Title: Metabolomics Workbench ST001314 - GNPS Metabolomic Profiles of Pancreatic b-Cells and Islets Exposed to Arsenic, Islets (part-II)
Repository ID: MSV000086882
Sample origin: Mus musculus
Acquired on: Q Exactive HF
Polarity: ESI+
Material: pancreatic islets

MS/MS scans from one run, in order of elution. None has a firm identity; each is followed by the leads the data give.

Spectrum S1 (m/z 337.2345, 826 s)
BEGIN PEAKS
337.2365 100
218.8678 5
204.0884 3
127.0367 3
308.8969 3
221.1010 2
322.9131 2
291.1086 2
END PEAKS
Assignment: Composition C18H34NaO4+; not identified further. A better scan would help confirm this.

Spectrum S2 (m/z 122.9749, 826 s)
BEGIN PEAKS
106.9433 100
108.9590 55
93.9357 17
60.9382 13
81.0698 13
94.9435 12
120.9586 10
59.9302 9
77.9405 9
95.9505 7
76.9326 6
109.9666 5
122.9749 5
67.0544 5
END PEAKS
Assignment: Likely inorganic or metal-containing ion. (p = 0.80)

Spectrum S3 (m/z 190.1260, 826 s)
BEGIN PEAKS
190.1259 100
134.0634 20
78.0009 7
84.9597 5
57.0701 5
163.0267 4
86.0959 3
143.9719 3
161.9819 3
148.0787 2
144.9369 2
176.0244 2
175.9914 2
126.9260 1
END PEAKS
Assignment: Tentative composition C9H20NOS+. (p = 0.82).
Fragment ions: 57.0701 C4H9+; 78.0009 CH4NOS+; 86.0959 C5H12N+; 134.0634 C5H12NOS+; 148.0787 C6H14NOS+; 190.1259 C9H20NOS+ precursor
